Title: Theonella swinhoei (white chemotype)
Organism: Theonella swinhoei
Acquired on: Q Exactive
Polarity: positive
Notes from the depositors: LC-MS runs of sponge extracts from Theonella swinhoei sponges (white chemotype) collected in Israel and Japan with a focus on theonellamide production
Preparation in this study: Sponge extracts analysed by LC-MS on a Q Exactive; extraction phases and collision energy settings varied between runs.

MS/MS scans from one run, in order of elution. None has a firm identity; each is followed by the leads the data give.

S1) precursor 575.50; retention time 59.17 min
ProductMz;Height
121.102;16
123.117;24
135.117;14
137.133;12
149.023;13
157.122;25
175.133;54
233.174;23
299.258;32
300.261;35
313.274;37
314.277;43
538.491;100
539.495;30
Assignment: Small ions: 135.117 C10H15+, 123.117 C9H15+, 121.102 C9H13+. No formula scored well. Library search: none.

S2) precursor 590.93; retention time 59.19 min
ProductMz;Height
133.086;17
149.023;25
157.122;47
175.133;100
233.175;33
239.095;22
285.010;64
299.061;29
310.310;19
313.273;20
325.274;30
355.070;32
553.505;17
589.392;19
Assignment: No formula scored well. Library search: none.

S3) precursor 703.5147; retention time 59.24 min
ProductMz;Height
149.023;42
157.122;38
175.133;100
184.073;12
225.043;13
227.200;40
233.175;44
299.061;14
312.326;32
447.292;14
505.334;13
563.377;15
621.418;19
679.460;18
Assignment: No formula scored well. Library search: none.

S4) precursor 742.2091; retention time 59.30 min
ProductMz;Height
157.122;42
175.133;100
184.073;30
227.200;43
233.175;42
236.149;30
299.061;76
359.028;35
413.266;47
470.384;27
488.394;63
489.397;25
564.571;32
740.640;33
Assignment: Likely siloxane background ion.

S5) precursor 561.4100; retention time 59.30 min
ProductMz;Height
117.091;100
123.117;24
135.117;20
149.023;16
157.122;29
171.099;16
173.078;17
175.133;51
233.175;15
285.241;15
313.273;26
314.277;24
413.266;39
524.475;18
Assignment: Small ions: 123.117 C9H15+, 117.091 C6H13O2+. No formula scored well. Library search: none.

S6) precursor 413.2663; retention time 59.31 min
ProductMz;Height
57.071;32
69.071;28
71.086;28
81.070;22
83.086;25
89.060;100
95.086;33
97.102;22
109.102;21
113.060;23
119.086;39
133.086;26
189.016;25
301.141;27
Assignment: Small ions: 119.086 C9H11+, 95.086 C7H11+, 89.060 C4H9O2+. Often a marker: 89.060 (polyethylene glycol unit); isomers are possible. No formula scored well. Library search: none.

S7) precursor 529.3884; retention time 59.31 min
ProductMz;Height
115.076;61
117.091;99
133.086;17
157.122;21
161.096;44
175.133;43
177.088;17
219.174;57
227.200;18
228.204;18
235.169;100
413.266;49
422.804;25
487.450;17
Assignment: Small ions: 117.091 C6H13O2+, 115.076 C6H11O2+. No formula scored well. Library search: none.

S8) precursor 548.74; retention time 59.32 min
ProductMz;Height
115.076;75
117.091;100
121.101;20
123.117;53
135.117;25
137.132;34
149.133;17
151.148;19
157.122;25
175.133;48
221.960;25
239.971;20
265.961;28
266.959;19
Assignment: Small ions: 123.117 C9H15+, 117.091 C6H13O2+, 115.076 C6H11O2+. No formula scored well. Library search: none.

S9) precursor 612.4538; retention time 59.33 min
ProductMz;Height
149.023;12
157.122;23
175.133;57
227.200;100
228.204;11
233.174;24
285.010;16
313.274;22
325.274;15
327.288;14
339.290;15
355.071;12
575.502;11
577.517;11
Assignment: No formula scored well. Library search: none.

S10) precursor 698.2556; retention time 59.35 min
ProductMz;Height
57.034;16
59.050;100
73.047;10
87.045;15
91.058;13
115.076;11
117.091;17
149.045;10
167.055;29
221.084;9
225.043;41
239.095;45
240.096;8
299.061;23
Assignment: Small ions: 117.091 C6H13O2+, 59.050 C3H7O+, 57.034 C3H5O+. No formula scored well. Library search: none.

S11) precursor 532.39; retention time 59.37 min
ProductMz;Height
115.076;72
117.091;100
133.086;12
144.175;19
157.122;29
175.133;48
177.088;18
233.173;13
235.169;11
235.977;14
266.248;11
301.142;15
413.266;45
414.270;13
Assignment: Small ions: 117.091 C6H13O2+, 115.076 C6H11O2+. No formula scored well. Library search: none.

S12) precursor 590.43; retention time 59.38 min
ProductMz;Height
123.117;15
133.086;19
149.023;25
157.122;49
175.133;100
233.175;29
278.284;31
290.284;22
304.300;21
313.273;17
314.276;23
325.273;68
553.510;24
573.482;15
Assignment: Small ions: 123.117 C9H15+. No formula scored well. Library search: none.

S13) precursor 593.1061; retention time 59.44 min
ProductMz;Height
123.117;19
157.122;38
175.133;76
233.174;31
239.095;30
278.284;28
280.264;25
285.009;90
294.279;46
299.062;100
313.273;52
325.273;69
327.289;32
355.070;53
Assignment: Small ions: 123.117 C9H15+. No formula scored well. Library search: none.

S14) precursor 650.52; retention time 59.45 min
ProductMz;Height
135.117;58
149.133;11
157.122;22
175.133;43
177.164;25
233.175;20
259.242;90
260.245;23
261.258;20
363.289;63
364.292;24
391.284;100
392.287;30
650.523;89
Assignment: Small ions: 149.133 C11H17+, 135.117 C10H15+. No formula scored well. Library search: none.

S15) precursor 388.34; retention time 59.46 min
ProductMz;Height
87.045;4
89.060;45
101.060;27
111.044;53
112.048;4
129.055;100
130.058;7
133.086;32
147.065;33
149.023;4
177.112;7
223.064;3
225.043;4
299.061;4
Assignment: Small ions: 111.044 C6H7O2+, 101.060 C5H9O2+, 89.060 C4H9O2+. Often a marker: 89.060 (polyethylene glycol unit); isomers are possible. No formula scored well. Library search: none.

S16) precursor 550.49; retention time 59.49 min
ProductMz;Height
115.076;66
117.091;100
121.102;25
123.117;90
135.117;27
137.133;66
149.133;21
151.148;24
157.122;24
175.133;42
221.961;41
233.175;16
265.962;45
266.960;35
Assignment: Small ions: 137.133 C10H17+, 123.117 C9H15+, 117.091 C6H13O2+. No formula scored well. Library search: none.

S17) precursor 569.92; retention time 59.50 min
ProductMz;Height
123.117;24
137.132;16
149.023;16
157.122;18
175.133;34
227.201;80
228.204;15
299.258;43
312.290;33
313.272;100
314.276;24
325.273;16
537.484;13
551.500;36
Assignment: Small ions: 123.117 C9H15+. No formula scored well. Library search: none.

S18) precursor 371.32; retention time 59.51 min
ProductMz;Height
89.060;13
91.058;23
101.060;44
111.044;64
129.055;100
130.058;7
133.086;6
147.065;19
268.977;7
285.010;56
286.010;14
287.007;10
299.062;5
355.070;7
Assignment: Likely siloxane background ion. This scan alone may not settle the call.

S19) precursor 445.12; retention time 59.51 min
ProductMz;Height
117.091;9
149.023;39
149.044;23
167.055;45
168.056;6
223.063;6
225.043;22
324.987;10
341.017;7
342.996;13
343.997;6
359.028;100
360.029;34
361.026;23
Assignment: Likely siloxane background ion.

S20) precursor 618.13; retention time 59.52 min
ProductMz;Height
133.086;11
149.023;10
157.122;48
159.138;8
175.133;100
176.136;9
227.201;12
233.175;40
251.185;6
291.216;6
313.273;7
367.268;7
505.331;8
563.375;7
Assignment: No formula scored well. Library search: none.

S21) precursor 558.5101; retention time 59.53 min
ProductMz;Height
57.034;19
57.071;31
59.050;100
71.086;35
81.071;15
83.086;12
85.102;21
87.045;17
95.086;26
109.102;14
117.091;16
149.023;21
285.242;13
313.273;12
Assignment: Small ions: 71.086 C5H11+, 59.050 C3H7O+, 57.071 C4H9+. No formula scored well. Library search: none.

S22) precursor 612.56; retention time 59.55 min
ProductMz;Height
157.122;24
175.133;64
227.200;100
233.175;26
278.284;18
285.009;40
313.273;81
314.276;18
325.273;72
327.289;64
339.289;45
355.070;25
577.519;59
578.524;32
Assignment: No formula scored well. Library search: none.

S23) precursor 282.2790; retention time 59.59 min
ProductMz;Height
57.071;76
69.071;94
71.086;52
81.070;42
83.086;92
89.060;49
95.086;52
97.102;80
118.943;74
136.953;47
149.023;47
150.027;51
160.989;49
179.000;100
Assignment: Small ions: 97.102 C7H13+, 83.086 C6H11+, 69.071 C5H9+. No formula scored well. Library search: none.

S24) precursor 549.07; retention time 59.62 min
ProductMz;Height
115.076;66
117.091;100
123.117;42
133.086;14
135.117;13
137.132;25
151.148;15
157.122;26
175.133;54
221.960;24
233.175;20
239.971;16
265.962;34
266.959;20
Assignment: Small ions: 123.117 C9H15+, 117.091 C6H13O2+, 115.076 C6H11O2+. No formula scored well. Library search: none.

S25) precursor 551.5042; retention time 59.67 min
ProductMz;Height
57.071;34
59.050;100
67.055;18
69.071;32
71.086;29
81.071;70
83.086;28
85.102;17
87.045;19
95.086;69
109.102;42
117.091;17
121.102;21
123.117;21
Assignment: Small ions: 95.086 C7H11+, 81.071 C6H9+, 59.050 C3H7O+. No formula scored well. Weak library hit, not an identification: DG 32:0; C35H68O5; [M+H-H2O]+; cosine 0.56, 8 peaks.

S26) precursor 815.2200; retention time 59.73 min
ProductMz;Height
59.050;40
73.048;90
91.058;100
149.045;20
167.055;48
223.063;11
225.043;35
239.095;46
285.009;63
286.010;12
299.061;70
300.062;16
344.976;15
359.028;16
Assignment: Likely siloxane background ion.

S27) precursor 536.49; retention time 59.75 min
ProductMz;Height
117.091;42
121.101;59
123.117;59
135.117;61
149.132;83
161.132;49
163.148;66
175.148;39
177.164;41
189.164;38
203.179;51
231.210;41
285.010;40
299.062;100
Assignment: Small ions: 123.117 C9H15+, 121.101 C9H13+, 117.091 C6H13O2+. No formula scored well. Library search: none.

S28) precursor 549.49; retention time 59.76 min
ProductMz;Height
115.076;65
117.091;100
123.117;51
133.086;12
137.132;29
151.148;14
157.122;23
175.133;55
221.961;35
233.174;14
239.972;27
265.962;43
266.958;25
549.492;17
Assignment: Small ions: 123.117 C9H15+, 117.091 C6H13O2+, 115.076 C6H11O2+. No formula scored well. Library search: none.

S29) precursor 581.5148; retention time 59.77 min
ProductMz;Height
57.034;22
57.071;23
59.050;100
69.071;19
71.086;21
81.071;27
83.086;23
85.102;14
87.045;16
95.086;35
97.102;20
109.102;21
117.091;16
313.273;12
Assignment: Small ions: 95.086 C7H11+, 81.071 C6H9+, 59.050 C3H7O+. No formula scored well. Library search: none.
